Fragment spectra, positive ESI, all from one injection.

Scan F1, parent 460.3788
57.070 80 C4H9+
69.070 84 C5H9+
81.070 145 C6H9+
83.086 126 C6H11+
95.086 252 C7H11+
97.101 87 C7H13+
109.102 118 C8H13+
133.102 68 C10H13+
145.102 81 C11H13+
159.117 122 C12H15+
424.358 164 C29H46NO+
442.369 999 C29H48NO2+
443.372 350
460.378 459 precursor
C29H50NO3+; most likely C29H49NO3 as [M+H]+. No structure assigned. RT = 7.2 min

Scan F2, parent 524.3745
86.097 170 C5H12N+
95.086 70 C7H11+
104.107 784 C5H14NO+
125.000 65 C2H6O4P+
184.074 999 C5H15NO4P+
238.253 77 C16H32N+
250.253 844 C17H32N+
251.257 154
256.264 90 C16H34NO+
264.269 182 C18H34N+
268.264 167 C17H34NO+
268.300 167 C18H38N+
508.511 76
524.374 63 precursor
Composition C26H55NO7P+; not identified further. Likely class: Glycerophospholipids. RT = 7.3 min

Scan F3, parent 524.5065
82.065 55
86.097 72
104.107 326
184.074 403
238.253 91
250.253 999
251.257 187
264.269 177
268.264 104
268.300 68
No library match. No confident formula. Fragments with one fitting formula: 104.107 C5H14NO+, 86.097 C5H12N+, 82.065 C5H8N+. Commonly read as 104.107 (choline), though other structures fit. RT = 7.2 min

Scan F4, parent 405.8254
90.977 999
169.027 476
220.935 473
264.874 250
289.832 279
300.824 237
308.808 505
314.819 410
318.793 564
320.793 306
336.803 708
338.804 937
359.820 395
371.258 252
Reads as inorganic or metal-containing ion. RT = 7.8 min

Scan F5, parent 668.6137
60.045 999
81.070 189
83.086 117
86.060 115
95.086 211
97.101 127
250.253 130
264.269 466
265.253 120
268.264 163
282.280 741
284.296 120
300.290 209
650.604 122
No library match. No confident formula. Losses from the precursor: H2O to 650.604. Fragments with one fitting formula: 97.101 C7H13+, 95.086 C7H11+, 86.060 C4H8NO+, 83.086 C6H11+, 81.070 C6H9+, 60.045 C2H6NO+. RT = 7.3 min

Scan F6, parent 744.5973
81.070 44 C6H9+
95.086 63 C7H11+
131.071 110 C6H11O3+
184.074 55
236.238 91 C16H30N+
252.269 179 C17H34N+
264.269 999 C18H34N+
265.273 180
282.280 90 C18H36NO+
292.300 72 C20H38N+
313.274 104 C19H37O3+
546.527 116 C36H68NO2+
547.531 52
564.536 42 C36H70NO3+
C42H82NO9+; most likely C42H81NO9 as [M+H]+. No structure assigned. Likely class: Sphingolipids. RT = 7.0 min

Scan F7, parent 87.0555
58.066 136
59.061 939 C2H7N2+
60.045 421 C2H6NO+
68.050 45
69.034 99
69.070 99
70.066 999
71.013 58
71.050 153
87.056 575 precursor
C3H7N2O+; most likely C3H6N2O as [M+H]+. No structure assigned. Likely class: Carboxylic acids and derivatives. RT = 7.8 min.
Possible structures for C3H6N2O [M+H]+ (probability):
N-methanimidoyl-N-methylformamide, CN(C=N)C=O 0.36
3-aminoazetidin-2-one, NC1CNC1=O 0.07
N-(methyliminomethyl)formamide, CN=CNC=O 0.05
not listed 0.52

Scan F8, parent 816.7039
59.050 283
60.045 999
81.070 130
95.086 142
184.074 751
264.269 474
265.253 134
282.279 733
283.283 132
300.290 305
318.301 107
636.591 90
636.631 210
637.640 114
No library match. No confident formula. Fragments with one fitting formula: 95.086 C7H11+, 81.070 C6H9+, 60.045 C2H6NO+, 59.050 C3H7O+. RT = 7.5 min

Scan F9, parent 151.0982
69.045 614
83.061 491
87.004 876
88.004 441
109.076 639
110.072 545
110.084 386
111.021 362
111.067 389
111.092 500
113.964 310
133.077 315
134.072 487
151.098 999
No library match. No confident formula. Losses from the precursor: NH3 to 134.072. Fragments with one fitting formula: 134.072 C7H8N3+, 111.067 C4H7N4+, 110.072 C5H8N3+, 109.076 C6H9N2+, 83.061 C4H7N2+, 69.045 C3H5N2+. Commonly read as 110.072 (histidine immonium), though other structures fit. RT = 7.7 min

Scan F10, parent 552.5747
69.070 131 C5H9+
76.040 104 C2H6NO2+
81.070 98 C6H9+
95.086 97 C7H11+
97.101 113 C7H13+
184.074 162
236.238 999 C16H30N+
237.241 196
240.269 100 C16H34N+
264.269 128 C18H34N+
268.300 962 C18H38N+
269.304 192
284.295 266 C18H38NO+
534.563 156 C36H72NO+
Ion formula probably C36H74NO2+. This scan alone may not settle the call. RT = 6.9 min.
Possible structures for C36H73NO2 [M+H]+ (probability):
N-[(2S,3R)-3-hydroxyoctadecan-2-yl]octadecanamide, CCCCCCCCCCCCCCCCCC(=O)NC(C)C(O)CCCCCCCCCCCCCCC 0.24
not listed 0.76

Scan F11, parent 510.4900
82.065 69 C5H8N+
224.238 100 C15H30N+
236.238 999 C16H30N+
237.241 184
254.248 105 C16H32NO+
264.269 291 C18H34N+
265.272 62
Tentatively the lipid Cer 32:1;O2 (C32H63NO3, [M+H]+). RT = 6.8 min

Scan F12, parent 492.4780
82.065 71 C5H8N+
224.238 99 C15H30N+
236.238 999 C16H30N+
237.241 178
254.248 101 C16H32NO+
264.269 288 C18H34N+
265.272 58
Tentatively the lipid Cer 32:1;O2 (C32H63NO3, [M+H-H2O]+). RT = 6.8 min

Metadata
Organism: Mus musculus
MS platform: Q-Exactive
Preparation in this study: Fecal extracts analysed on Vanquish UHPLC with Q Exactive MS, Kinetex C18 column (50x2 mm, 1.7 um); features detected with MZmine 4.2 and feature-based molecular networking.
Sample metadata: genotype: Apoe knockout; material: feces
Project: ApoEKO IHC mousegut
Accession: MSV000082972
